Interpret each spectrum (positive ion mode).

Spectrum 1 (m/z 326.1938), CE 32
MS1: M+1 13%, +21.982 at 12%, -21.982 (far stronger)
267.120=100 "C12H20NaO5+"
274.162=11 "C11H25NNaO5+"
297.164=9
326.190=8 "precursor"
85.029=8 "C4H5O2+"
107.010=6 "C4H4NaO2+"
110.072=5
183.099=4 "C8H16NaO3+"
98.984=3
71.095=3
Result: Tentatively the lipid CAR 8:0;O (C15H29NO5, [M+Na]+). Retention time: 352 s.

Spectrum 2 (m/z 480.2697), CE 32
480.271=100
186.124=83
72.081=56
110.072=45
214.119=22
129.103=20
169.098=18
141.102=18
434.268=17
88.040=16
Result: Small ions: 169.098 C8H13N2O2+, 141.102 C7H13N2O+, 129.103 C6H13N2O+, 110.072 C5H8N3+, 88.040 C3H6NO2+, 72.081 C4H10N+. Often a marker: 110.072 (histidine immonium); isomers are possible. Tentative formulas, best first: C24H38N3O7+, score 0.33. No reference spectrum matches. The spectrum may be mixed. Retention time: 347 s.

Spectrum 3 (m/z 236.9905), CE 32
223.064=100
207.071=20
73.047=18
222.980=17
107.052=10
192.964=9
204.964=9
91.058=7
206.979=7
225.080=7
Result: Likely siloxane background ion. The spectrum may be mixed. Retention time: 352 s.

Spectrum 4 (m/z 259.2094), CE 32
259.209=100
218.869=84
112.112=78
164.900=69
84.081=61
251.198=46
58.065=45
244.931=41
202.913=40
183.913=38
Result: Small ions: 58.065 C3H8N+. No formula scored well. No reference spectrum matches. Retention time: 347 s.

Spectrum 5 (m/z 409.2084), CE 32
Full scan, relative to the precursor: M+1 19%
86.096=100 "C5H12N+"
228.134=62 "C10H18N3O3+"
72.081=28 "C4H10N+"
211.109=25
183.114=25
296.125=24 "C13H18N3O5+"
110.072=23 "C5H8N3+"
216.069=17 "C15H8N2+•"
129.102=15 "C6H13N2O+"
186.125=14
Result: Tentatively Ile-Asn-Tyr, CCC(C)C(N)C(=O)NC(CC(N)=O)C(=O)NC(Cc1ccc(O)cc1)C(=O)O or a related isomer (C19H28N4O6, [M+H]+). Retention time: 355 s.
Candidates for C19H28N4O6 [M+H]+, with the chance of each: Ile-Asn-Tyr, CCC(C)C(N)C(=O)NC(CC(N)=O)C(=O)NC(Cc1ccc(O)cc1)C(=O)O (0.16); Leu-Asn-Tyr, CC(C)CC(N)C(=O)NC(CC(N)=O)C(=O)NC(Cc1ccc(O)cc1)C(=O)O (0.14); other (0.70)

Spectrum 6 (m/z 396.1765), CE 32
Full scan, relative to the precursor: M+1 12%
120.081=100 "C8H10N+"
267.134=17 "C13H19N2O4+"
277.118=10 "C14H17N2O4+"
249.123=6 "C13H17N2O3+"
84.045=3
360.156=3
110.072=3
130.049=2
396.181=2 "precursor"
259.109=1
Result: Tentatively Phe-Glu-Thr, CC(O)C(NC(=O)C(CCC(=O)O)NC(=O)C(N)Cc1ccccc1)C(=O)O or a related isomer (C18H25N3O7, [M+H]+). Retention time: 333 s.

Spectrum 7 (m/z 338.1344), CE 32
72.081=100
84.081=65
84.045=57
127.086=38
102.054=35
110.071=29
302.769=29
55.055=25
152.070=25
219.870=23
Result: Small ions: 110.071 C5H8N3+, 84.081 C5H10N+, 84.045 C4H6NO+, 72.081 C4H10N+, 55.055 C4H7+. Often a marker: 110.071 (histidine immonium), 84.081 (lysine or pipecolate immonium), 84.045 (glutamate or glutamine fragment); isomers are possible. No formula scored well. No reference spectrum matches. The spectrum may be mixed. Retention time: 345 s.

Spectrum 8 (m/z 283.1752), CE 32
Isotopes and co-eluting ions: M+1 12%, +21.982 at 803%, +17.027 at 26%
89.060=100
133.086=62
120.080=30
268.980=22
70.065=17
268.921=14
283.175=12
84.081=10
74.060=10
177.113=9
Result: Small ions: 133.086 C6H13O3+, 120.080 C8H10N+, 89.060 C4H9O2+, 84.081 C5H10N+, 74.060 C3H8NO+, 70.065 C4H8N+. Often a marker: 133.086 (polyethylene glycol unit), 120.080 (phenylalanine immonium), 89.060 (polyethylene glycol unit); isomers are possible. No formula scored well. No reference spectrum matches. Retention time: 354 s.

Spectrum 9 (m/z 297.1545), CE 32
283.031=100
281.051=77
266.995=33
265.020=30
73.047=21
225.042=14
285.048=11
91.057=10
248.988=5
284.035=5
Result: Likely metal adduct ion. The spectrum may be mixed. Retention time: 353 s.

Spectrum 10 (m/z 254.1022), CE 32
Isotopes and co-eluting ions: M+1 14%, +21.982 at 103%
136.076=100 "C8H10NO+ tyrosine immonium"
208.097=64 "C11H14NO3+"
165.055=9 "C9H9O3+"
182.081=8 "C9H12NO3+"
119.049=4 "C8H7O+"
254.102=4 "precursor"
208.053=3
91.055=2
136.100=2
123.044=2
Result: Likely N-Lactoyl-tyrosine (N-Lac-Tyr), CC(O)C(=O)NC(Cc1ccc(O)cc1)C(=O)O (C12H15NO5, [M+H]+). Class: Carboxylic acids and derivatives. Retention time: 339 s.
Candidates for C12H15NO5 [M+H]+, with the chance of each: N-Lactoyl-tyrosine (N-Lac-Tyr), CC(O)C(=O)NC(Cc1ccc(O)cc1)C(=O)O (0.89); other (0.11)

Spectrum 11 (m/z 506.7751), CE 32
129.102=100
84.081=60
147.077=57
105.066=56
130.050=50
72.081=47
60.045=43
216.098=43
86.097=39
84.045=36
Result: Small ions: 147.077 C5H11N2O3+, 130.050 C5H8NO3+, 129.102 C6H13N2O+, 105.066 C3H9N2O2+, 86.097 C5H12N+, 84.081 C5H10N+, 84.045 C4H6NO+, 72.081 C4H10N+, 60.045 C2H6NO+. Often a marker: 86.097 (leucine or isoleucine immonium), 84.081 (lysine or pipecolate immonium), 84.045 (glutamate or glutamine fragment); isomers are possible. No formula scored well. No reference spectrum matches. The spectrum may be mixed. Retention time: 332 s.

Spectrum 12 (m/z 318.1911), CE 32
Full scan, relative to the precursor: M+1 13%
318.191=100 "precursor"
85.029=44 "C4H5O2+"
157.086=36 "C8H13O3+"
175.097=28 "C8H15O4+"
259.118=18 "C12H19O6+"
139.076=14 "C8H11O2+"
83.086=13 "C6H11+"
60.081=10 "C3H10N+"
111.081=9 "C7H11O+"
144.102=5 "C7H14NO2+"
Result: Tentatively the lipid CAR 8:1;O2 (C15H27NO6, [M+H]+). Retention time: 339 s.

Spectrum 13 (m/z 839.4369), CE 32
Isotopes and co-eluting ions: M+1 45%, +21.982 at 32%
110.071=100 "C5H8N3+"
839.438=64 "precursor"
223.156=49 "C11H19N4O+"
251.150=46
178.134=30 "C10H16N3+"
290.161=18
86.097=9 "C5H12N+"
138.066=9 "C6H8N3O+"
101.071=7 "C4H9N2O+"
589.290=7
Result: C35H59N12O12+; most likely C35H58N12O12 as [M+H]+. No structure assigned. Class: Polypeptides. Retention time: 332 s.

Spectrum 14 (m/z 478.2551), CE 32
110.071=100 "C5H8N3+"
84.081=43 "C5H10N+"
478.251=32 "precursor"
460.245=26 "C24H34N3O6+"
129.103=24 "C6H13N2O+"
84.045=21 "C4H6NO+"
156.077=8 "C6H10N3O2+"
414.238=8 "C23H32N3O4+"
60.045=8 "C2H6NO+"
444.282=6
Result: C24H36N3O7+; most likely C24H35N3O7 as [M+H]+. No structure assigned. This scan alone may not settle the call. The spectrum may be mixed. Retention time: 355 s.

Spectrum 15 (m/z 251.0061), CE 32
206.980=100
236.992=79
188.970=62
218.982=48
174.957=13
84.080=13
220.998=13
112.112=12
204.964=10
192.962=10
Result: Likely inorganic or metal-containing ion. Retention time: 341 s.

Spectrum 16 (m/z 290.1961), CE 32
290.196=100 "precursor"
85.029=80 "C4H5O2+"
72.081=14 "C4H10N+"
145.050=13 "C6H9O4+"
84.044=10 "C4H6NO+"
70.065=8 "C4H8N+"
231.123=7 "C11H19O5+"
102.056=7 "C4H8NO2+"
247.117=7
60.081=7 "C3H10N+"
Result: Tentatively the lipid CAR 7:0;O (C14H27NO5, [M+H]+). The spectrum may be mixed. Retention time: 345 s.

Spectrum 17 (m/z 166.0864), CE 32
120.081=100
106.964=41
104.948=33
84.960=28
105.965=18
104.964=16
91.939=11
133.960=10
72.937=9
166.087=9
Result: Ion formula C9H12NO2+; adduct and structure open. Some main peaks are unassigned, so the spectrum may be mixed. The spectrum may be mixed. Retention time: 349 s.

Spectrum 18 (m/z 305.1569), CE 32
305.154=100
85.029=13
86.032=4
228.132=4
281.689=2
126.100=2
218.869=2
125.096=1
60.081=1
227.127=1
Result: Small ions: 125.096 C8H13O+, 85.029 C4H5O2+, 60.081 C3H10N+. Often a marker: 85.029 (the acylcarnitine marker); isomers are possible. No formula scored well. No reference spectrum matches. The spectrum may be mixed. Retention time: 352 s.

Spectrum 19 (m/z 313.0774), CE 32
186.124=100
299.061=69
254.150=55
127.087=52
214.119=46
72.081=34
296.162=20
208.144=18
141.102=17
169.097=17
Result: Small ions: 141.102 C7H13N2O+, 127.087 C6H11N2O+, 72.081 C4H10N+. No formula scored well. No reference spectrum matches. The spectrum may be mixed. Retention time: 342 s.

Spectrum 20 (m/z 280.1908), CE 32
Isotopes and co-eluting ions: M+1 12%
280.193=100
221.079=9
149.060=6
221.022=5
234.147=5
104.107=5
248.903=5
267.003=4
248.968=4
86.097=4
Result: Ion formula C16H26NO3+; adduct and structure open. This scan alone may not settle the call. Retention time: 336 s.

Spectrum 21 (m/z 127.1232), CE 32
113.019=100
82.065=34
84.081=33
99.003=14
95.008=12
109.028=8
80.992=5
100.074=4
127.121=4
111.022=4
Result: Ion formula probably C7H15N2+. This spectrum alone may not be enough to confirm it. The spectrum may be mixed. Retention time: 350 s.

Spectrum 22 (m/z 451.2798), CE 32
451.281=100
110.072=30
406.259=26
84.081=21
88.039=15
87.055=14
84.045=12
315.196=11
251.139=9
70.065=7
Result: Precursor loses CH3NO to 406.259. Small ions: 110.072 C5H8N3+, 88.039 C3H6NO2+, 87.055 C3H7N2O+, 84.081 C5H10N+, 84.045 C4H6NO+, 70.065 C4H8N+. Often a marker: 110.072 (histidine immonium), 84.081 (lysine or pipecolate immonium), 84.045 (glutamate or glutamine fragment); isomers are possible. No formula scored well. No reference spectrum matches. The spectrum may be mixed. Retention time: 335 s.

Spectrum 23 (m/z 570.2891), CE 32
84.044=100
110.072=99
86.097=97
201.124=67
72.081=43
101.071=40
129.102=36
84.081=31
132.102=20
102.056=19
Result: Small ions: 132.102 C6H14NO2+, 110.072 C5H8N3+, 102.056 C4H8NO2+, 101.071 C4H9N2O+, 86.097 C5H12N+, 84.081 C5H10N+, 84.044 C4H6NO+, 72.081 C4H10N+. Often a marker: 110.072 (histidine immonium), 86.097 (leucine or isoleucine immonium), 84.081 (lysine or pipecolate immonium); isomers are possible. No formula scored well. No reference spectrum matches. The spectrum may be mixed. Retention time: 347 s.

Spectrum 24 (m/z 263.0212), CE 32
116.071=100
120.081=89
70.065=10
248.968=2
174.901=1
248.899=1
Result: No formula scored well. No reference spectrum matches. The spectrum may be mixed. Retention time: 340 s.

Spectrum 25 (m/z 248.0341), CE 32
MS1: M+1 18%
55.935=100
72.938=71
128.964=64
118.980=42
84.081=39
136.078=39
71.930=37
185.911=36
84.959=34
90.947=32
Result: Likely inorganic or metal-containing ion. Retention time: 338 s.

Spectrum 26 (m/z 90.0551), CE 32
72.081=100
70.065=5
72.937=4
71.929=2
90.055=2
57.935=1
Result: Ion formula probably C3H8NO2+. Some main peaks are unassigned, so the spectrum may be mixed. The spectrum may be mixed. Retention time: 349 s.

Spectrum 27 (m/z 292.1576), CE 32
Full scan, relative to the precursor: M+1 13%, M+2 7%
292.158=100 "precursor"
89.042=93 "C4H9S+"
85.028=8 "C4H5O2+"
60.081=7 "C3H10N+"
233.084=6 "C10H17O4S+"
185.081=6 "C9H13O4+"
130.086=4 "C6H12NO2+"
144.103=3
145.050=2
230.138=2
Result: Ion formula probably C13H26NO4S+. This scan alone may not settle the call. Retention time: 342 s.

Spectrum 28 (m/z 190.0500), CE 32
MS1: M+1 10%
190.050=100 "precursor"
162.055=79 "C9H8NO2+"
144.045=23 "C9H6NO+"
172.040=6 "C10H6NO2+"
162.079=2
Result: Likely Kynurenic acid, O=C(O)c1cc(=O)c2ccccc2[nH]1 (C10H7NO3, [M+H]+). Class: Quinolines and derivatives. Retention time: 333 s.
Candidates for C10H7NO3 [M+H]+, with the chance of each: Kynurenic acid, O=C(O)c1cc(=O)c2ccccc2[nH]1 (0.77); 8-hydroxy-2-quinolinecarboxylic acid, O=C(O)c1ccc2cccc(O)c2n1 (0.05); other (0.18)

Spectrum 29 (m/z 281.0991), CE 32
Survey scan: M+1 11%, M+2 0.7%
136.062=100 "C5H6N5+"
162.041=64 "C6H4N5O+"
281.100=20 "precursor"
120.066=9 "C4H10NO3+"
74.060=1
Result: [M+H]+ of C10H12N6O4; best candidate, uncertain: 3-hydroxy-2-(7H-purin-6-ylcarbamoylamino)butanoic acid, CC(O)C(NC(=O)Nc1ncnc2nc[nH]c12)C(=O)O. Retention time: 343 s.
Candidates for C10H12N6O4 [M+H]+, with the chance of each: 3-hydroxy-2-(7H-purin-6-ylcarbamoylamino)butanoic acid, CC(O)C(NC(=O)Nc1ncnc2nc[nH]c12)C(=O)O (0.66); other (0.34)

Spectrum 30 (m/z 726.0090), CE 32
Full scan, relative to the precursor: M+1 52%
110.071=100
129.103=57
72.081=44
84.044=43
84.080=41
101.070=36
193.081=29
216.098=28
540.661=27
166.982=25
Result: Small ions: 129.103 C6H13N2O+, 110.071 C5H8N3+, 84.044 C4H6NO+, 72.081 C4H10N+. Often a marker: 110.071 (histidine immonium), 84.044 (glutamate or glutamine fragment); isomers are possible. No formula scored well. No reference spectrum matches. Retention time: 354 s.

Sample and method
Organism: Homo sapiens
Mass spectrometer: Thermo Q Exactive HF-X Orbitrap
Clinical group: low semen quality
Material: seminal plasma
Birth outcome: Live birth
Sample metadata: chromatography: Reversed phase; Acquity UPLC HSS T3 C18 (100 x 2.1mm, 1.8um); seminal quality: LSQ
Study: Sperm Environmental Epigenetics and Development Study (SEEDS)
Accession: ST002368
